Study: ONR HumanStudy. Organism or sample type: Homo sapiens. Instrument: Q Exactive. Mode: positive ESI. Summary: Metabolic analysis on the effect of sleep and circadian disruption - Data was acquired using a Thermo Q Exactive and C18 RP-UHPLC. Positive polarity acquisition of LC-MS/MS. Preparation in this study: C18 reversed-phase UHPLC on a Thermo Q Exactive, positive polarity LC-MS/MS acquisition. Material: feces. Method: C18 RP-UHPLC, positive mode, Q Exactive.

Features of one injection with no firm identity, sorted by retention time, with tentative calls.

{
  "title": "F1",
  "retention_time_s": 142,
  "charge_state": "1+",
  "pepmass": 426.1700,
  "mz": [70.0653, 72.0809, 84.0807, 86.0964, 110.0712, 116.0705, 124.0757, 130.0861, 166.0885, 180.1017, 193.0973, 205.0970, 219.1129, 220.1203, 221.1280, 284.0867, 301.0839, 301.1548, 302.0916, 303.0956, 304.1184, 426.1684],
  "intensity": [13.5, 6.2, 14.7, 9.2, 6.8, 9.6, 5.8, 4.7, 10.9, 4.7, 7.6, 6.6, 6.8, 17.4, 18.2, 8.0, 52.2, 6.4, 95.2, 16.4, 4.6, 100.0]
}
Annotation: Fragments with one fitting formula: 116.0705 C5H10NO2+, 86.0964 C5H12N+, 84.0807 C5H10N+, 72.0809 C4H10N+, 70.0653 C4H8N+. Commonly read as 84.0807 (lysine or pipecolate immonium), though other structures fit. No formula scored well. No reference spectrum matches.

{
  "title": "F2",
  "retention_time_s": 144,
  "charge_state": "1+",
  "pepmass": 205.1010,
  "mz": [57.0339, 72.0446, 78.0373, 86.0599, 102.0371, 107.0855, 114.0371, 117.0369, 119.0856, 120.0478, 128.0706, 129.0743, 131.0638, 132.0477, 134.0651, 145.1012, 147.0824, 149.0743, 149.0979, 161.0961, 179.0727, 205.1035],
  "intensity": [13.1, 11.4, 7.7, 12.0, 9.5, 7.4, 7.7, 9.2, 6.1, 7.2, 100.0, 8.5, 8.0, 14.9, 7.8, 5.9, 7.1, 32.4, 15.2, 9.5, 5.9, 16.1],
  "label": ["C3H5O+ (loss of C5H12N2OS)", "C3H6NO+ (loss of C5H11NOS)", "C2H8NS+ (loss of C6H9NO2)", "C4H8NO+ (loss of C4H9NOS)", "C4H8NS+ (loss of C4H9NO2)", "C8H11+ (loss of H6N2O2S)", "C5H8NS+ (loss of C3H9NO2)", "C5H9OS+ (loss of C3H8N2O)", "", "C4H10NOS+ (loss of C4H7NO)", "C6H10NO2+ (loss of C2H7NS)", "", "C5H11N2S+ (loss of C3H6O2)", "C5H10NOS+ (loss of C3H7NO)", "", "", "", "C5H13N2OS+ (loss of C3H4O)", "", "", "", ""]
}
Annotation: Ion C8H17N2O2S+, likely [M+H]+ of C8H16N2O2S; structure open. Class: Carboxylic acids and derivatives.
Candidates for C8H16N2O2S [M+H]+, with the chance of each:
  CCC(=O)NCCC(=O)NCCS (in silico), p=10%
  none of these, p=90%

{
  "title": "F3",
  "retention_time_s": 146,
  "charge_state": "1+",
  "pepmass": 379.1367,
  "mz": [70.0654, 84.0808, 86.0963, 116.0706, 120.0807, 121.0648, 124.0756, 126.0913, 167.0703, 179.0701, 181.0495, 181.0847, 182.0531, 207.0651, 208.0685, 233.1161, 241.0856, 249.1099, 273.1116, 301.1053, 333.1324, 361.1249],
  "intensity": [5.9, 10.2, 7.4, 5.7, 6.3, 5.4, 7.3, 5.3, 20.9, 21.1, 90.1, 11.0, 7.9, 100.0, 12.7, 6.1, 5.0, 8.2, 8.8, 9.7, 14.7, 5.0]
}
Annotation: Precursor loses CH2O2 to 333.1324. Fragments with one fitting formula: 120.0807 C8H10N+, 116.0706 C5H10NO2+, 86.0963 C5H12N+, 84.0808 C5H10N+, 70.0654 C4H8N+. No formula scored well. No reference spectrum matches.

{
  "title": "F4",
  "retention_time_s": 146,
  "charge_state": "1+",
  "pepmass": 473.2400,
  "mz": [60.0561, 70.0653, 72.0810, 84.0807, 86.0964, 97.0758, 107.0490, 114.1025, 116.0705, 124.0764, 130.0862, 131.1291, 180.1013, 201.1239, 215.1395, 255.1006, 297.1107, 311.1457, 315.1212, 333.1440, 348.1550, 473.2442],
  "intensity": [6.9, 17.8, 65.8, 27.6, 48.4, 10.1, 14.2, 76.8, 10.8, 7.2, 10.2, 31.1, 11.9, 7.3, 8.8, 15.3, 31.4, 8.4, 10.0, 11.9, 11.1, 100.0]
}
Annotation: Fragments with one fitting formula: 131.1291 C5H15N4+, 124.0764 C7H10NO+, 116.0705 C5H10NO2+, 97.0758 C5H9N2+, 86.0964 C5H12N+, 84.0807 C5H10N+, 72.0810 C4H10N+, 70.0653 C4H8N+. Commonly read as 86.0964 (leucine or isoleucine immonium), 84.0807 (lysine or pipecolate immonium), 70.0653 (proline immonium), though other structures fit. No formula scored well. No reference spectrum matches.

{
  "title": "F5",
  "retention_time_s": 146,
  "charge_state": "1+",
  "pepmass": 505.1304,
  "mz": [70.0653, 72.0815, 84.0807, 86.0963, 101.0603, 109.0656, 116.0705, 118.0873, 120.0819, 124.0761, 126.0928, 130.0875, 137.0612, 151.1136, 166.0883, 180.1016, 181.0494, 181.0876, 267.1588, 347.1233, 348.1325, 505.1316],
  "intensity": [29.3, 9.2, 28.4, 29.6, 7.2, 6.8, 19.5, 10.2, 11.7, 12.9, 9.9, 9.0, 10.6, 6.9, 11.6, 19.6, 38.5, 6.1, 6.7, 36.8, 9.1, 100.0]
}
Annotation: Fragments with one fitting formula: 124.0761 C7H10NO+, 116.0705 C5H10NO2+, 109.0656 C7H9O+, 101.0603 C5H9O2+, 86.0963 C5H12N+, 84.0807 C5H10N+, 72.0815 C4H10N+, 70.0653 C4H8N+. Commonly read as 86.0963 (leucine or isoleucine immonium), 84.0807 (lysine or pipecolate immonium), 70.0653 (proline immonium), though other structures fit. No formula scored well. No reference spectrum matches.

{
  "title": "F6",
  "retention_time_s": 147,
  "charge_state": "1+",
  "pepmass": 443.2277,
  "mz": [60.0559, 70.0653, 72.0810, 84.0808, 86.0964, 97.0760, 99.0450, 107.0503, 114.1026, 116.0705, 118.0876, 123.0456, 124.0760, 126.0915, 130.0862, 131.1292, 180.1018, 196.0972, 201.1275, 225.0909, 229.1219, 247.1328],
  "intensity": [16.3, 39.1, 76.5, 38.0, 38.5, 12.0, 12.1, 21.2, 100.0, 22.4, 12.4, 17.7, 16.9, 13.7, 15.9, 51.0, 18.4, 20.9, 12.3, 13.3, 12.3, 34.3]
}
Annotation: Fragments with one fitting formula: 131.1292 C5H15N4+, 124.0760 C7H10NO+, 116.0705 C5H10NO2+, 99.0450 C5H7O2+, 97.0760 C5H9N2+, 86.0964 C5H12N+, 84.0808 C5H10N+, 72.0810 C4H10N+, 70.0653 C4H8N+. Commonly read as 86.0964 (leucine or isoleucine immonium), 84.0808 (lysine or pipecolate immonium), 70.0653 (proline immonium), though other structures fit. Formula candidates: C23H31N4O5+ (88% of fragment height). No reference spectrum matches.

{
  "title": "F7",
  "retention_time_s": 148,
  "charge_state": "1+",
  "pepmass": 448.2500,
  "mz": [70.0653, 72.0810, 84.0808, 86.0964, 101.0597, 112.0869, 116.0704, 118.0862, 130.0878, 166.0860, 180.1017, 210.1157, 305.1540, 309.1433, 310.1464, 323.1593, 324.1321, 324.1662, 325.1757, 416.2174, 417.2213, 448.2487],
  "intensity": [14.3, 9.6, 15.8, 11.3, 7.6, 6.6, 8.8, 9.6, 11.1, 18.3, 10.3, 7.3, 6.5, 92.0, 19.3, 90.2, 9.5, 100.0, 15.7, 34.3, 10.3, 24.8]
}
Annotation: Fragments with one fitting formula: 118.0862 C5H12NO2+, 116.0704 C5H10NO2+, 86.0964 C5H12N+, 84.0808 C5H10N+, 72.0810 C4H10N+, 70.0653 C4H8N+. Commonly read as 84.0808 (lysine or pipecolate immonium), though other structures fit. No formula scored well. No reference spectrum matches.

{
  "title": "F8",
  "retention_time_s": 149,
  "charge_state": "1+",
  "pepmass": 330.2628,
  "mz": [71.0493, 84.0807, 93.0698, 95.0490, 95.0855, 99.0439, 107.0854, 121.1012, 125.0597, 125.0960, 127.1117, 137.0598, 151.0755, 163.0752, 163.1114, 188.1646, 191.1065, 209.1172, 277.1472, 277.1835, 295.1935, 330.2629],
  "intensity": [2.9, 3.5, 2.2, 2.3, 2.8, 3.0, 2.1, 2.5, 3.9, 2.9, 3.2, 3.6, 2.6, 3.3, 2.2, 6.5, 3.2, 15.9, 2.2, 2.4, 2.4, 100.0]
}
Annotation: Fragments with one fitting formula: 121.1012 C9H13+, 107.0854 C8H11+, 95.0855 C7H11+, 93.0698 C7H9+, 84.0807 C5H10N+. Commonly read as 84.0807 (lysine or pipecolate immonium), though other structures fit. Formula candidates: C18H36NO4+ (72% of fragment height). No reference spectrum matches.

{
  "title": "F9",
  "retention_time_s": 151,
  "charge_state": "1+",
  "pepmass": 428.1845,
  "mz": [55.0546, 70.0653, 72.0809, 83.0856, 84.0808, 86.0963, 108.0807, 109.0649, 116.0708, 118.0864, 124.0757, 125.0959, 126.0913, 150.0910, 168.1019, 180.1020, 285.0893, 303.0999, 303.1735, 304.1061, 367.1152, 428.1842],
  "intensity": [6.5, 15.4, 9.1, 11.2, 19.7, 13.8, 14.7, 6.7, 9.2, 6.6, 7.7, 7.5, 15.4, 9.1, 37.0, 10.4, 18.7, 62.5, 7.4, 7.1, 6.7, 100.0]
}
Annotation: Fragments with one fitting formula: 118.0864 C5H12NO2+, 116.0708 C5H10NO2+, 108.0807 C7H10N+, 86.0963 C5H12N+, 84.0808 C5H10N+, 83.0856 C6H11+, 72.0809 C4H10N+, 70.0653 C4H8N+, 55.0546 C4H7+. Commonly read as 86.0963 (leucine or isoleucine immonium), 84.0808 (lysine or pipecolate immonium), 70.0653 (proline immonium), though other structures fit. Formula candidates: C27H26NO4+ (93% of fragment height). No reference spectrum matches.

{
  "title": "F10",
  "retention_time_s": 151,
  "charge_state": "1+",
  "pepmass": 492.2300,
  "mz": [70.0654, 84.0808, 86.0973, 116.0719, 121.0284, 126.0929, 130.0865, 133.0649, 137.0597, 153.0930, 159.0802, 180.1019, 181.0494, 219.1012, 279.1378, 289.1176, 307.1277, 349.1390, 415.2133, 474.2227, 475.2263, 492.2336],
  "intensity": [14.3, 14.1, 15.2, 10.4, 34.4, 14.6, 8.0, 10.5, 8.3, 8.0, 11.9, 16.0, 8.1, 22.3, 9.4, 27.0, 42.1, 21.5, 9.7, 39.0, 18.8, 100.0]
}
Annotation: Fragments with one fitting formula: 130.0865 C6H12NO2+, 86.0973 C5H12N+, 84.0808 C5H10N+, 70.0654 C4H8N+. Commonly read as 86.0973 (leucine or isoleucine immonium), 84.0808 (lysine or pipecolate immonium), 70.0654 (proline immonium), though other structures fit. Formula candidates: C22H35N3NaO8+ (84% of fragment height). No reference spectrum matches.

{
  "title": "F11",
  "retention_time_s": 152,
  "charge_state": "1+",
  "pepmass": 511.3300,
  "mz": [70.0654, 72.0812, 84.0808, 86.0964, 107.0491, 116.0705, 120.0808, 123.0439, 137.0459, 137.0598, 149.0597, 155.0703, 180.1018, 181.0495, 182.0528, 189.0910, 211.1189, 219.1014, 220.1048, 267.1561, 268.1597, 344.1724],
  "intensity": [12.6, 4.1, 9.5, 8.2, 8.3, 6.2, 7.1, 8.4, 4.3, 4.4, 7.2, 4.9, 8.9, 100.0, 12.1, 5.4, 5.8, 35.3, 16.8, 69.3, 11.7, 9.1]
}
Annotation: Fragments with one fitting formula: 120.0808 C8H10N+, 116.0705 C5H10NO2+, 86.0964 C5H12N+, 84.0808 C5H10N+, 70.0654 C4H8N+. No formula scored well. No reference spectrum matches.

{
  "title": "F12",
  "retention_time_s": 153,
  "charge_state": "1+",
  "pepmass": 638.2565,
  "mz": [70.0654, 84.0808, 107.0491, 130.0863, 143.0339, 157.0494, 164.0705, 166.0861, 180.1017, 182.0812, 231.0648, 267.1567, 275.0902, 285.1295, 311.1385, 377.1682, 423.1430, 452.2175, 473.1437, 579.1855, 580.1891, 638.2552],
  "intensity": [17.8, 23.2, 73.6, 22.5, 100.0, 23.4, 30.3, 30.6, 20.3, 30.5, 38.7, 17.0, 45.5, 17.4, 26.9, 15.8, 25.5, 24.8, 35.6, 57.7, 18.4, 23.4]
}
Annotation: Precursor loses C3H9N to 579.1855. Fragments with one fitting formula: 84.0808 C5H10N+, 70.0654 C4H8N+. Commonly read as 84.0808 (lysine or pipecolate immonium), 70.0654 (proline immonium), though other structures fit. Formula candidates: C32H41NNaO11+ (100% of fragment height). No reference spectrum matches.

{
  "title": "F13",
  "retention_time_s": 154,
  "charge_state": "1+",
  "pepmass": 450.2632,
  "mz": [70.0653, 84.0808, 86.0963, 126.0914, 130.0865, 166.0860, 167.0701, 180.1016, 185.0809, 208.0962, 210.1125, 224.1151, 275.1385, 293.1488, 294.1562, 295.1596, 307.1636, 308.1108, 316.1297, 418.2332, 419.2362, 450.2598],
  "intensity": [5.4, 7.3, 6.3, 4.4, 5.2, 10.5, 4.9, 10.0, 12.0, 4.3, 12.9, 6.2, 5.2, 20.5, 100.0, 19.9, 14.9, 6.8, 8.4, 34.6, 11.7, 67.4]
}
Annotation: Tentative composition C21H41NO7P+. The call may need more than this one scan.

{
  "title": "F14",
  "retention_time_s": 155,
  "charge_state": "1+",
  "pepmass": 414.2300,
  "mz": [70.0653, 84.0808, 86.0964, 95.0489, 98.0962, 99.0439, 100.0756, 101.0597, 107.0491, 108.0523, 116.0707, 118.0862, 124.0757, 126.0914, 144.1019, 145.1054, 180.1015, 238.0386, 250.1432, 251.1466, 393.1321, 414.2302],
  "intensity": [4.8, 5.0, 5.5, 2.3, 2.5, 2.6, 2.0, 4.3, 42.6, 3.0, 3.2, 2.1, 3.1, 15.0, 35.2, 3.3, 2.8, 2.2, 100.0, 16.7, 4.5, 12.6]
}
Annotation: Formula candidates: C21H36NO5S+ (91% of fragment height). If right, neutral C21H35NO5S, [M+H]+. Assuming C21H36NO5S+: fragments: 250.1432 C14H20NO3+, 144.1019 C7H14NO2+, 126.0914 C7H12NO+, 107.0491 C7H7O+, 101.0597 C5H9O2+, 86.0964 C5H12N+, 84.0808 C5H10N+, 70.0653 C4H8N+. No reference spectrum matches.

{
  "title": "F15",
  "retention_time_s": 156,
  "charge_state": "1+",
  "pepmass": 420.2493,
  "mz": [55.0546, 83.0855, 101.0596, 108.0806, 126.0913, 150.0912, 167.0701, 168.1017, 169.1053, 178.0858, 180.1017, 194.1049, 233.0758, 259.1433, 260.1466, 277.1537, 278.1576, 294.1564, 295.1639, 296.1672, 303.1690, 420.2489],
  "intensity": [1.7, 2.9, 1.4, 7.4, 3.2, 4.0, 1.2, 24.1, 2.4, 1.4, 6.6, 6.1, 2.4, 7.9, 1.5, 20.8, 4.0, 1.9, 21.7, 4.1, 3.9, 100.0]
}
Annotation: Fragments with one fitting formula: 108.0806 C7H10N+, 83.0855 C6H11+, 55.0546 C4H7+. No formula scored well. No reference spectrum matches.
